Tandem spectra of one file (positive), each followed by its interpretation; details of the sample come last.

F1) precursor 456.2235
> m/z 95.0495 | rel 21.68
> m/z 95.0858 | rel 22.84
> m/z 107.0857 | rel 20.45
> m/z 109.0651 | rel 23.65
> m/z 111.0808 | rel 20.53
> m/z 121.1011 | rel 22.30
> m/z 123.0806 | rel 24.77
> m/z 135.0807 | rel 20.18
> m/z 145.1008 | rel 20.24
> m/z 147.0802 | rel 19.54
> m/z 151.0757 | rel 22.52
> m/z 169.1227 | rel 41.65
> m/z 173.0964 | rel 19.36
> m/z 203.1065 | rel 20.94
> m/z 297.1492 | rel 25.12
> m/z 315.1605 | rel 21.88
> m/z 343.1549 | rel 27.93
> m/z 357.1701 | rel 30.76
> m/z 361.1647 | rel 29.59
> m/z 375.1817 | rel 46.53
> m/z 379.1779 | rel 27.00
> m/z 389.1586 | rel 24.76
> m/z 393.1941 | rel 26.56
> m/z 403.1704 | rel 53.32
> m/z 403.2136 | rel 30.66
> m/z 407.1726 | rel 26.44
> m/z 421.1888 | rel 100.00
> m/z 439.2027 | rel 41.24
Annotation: Likely formula C22H30O9 ([M+NH4]+, ion C22H34NO9+). RT = 6.3 min.
Fragment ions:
  95.0495 C6H7O+
  95.0858 C7H11+
  107.0857 C8H11+
  109.0651 C7H9O+
  111.0808 C7H11O+
  121.1011 C9H13+
  123.0806 C8H11O+
  135.0807 C9H11O+
  145.1008 C11H13+
  147.0802 C10H11O+
  151.0757 C9H11O2+
  169.1227 C10H17O2+
  173.0964 C12H13O+
  203.1065 C13H15O2+
  297.1492 C19H21O3+
  315.1605 C19H23O4+
  343.1549 C20H23O5+
  357.1701 C21H25O5+
  361.1647 C20H25O6+
  375.1817 C21H27O6+

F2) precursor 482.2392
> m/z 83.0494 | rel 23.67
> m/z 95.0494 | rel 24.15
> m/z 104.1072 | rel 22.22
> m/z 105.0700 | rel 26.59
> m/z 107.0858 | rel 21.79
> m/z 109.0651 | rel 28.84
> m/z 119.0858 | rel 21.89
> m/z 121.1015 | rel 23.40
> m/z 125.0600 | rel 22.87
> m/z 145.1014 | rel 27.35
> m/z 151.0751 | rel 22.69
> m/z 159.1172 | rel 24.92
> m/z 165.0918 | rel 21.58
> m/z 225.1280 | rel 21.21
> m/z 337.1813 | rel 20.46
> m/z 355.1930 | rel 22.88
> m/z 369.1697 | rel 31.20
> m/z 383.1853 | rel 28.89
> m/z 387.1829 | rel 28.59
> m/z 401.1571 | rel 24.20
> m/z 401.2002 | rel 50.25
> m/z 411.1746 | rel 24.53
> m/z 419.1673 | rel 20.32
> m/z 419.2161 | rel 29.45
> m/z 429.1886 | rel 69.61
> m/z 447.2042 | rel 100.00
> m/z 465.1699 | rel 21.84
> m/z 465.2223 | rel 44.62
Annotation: Ion formula C24H36NO9+; adduct and structure open. RT = 6.4 min.
Fragment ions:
  83.0494 C5H7O+
  95.0494 C6H7O+
  105.0700 C8H9+
  107.0858 C8H11+
  109.0651 C7H9O+
  119.0858 C9H11+
  121.1015 C9H13+
  125.0600 C7H9O2+
  145.1014 C11H13+
  151.0751 C9H11O2+
  159.1172 C12H15+
  165.0918 C10H13O2+
  225.1280 C16H17O+
  369.1697 C22H25O5+
  383.1853 C23H27O5+
  419.2161 C19H33NO9+•

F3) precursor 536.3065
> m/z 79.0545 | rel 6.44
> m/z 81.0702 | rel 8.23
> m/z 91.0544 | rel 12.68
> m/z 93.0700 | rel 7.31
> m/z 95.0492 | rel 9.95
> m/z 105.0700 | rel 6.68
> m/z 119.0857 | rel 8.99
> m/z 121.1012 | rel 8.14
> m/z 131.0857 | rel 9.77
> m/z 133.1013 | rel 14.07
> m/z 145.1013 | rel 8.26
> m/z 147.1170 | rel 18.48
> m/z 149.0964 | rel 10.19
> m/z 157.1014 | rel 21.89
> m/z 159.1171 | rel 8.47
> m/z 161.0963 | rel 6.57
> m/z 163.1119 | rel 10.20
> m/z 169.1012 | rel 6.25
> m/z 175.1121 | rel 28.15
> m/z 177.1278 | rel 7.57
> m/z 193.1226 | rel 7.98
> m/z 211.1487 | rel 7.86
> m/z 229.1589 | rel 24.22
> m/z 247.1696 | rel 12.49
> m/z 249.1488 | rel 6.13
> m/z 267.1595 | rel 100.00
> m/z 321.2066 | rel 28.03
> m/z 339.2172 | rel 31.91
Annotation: Best ion formula, uncertain: C25H46NO11+. This spectrum alone may not be enough to confirm it. RT = 6.4 min.
Fragment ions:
  79.0545 C6H7+
  81.0702 C6H9+
  91.0544 C7H7+
  93.0700 C7H9+
  95.0492 C6H7O+
  105.0700 C8H9+
  119.0857 C9H11+
  121.1012 C9H13+
  131.0857 C10H11+
  133.1013 C10H13+
  145.1013 C11H13+
  147.1170 C11H15+
  149.0964 C10H13O+
  157.1014 C12H13+
  159.1171 C12H15+
  161.0963 C11H13O+
  163.1119 C11H15O+
  169.1012 C13H13+
  175.1121 C12H15O+
  177.1278 C12H17O+
  193.1226 C12H17O2+
  211.1487 C16H19+
  229.1589 C16H21O+
  247.1696 C16H23O2+
  249.1488 C15H21O3+
  267.1595 C15H23O4+
  339.2172 C19H31O5+

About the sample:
Source given for the study: Ocean Environmental Samples
Acquired on: Q Exactive
Sample metadata: method: Q Exactive
Dataset: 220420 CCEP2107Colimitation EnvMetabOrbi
Tags: Ocean
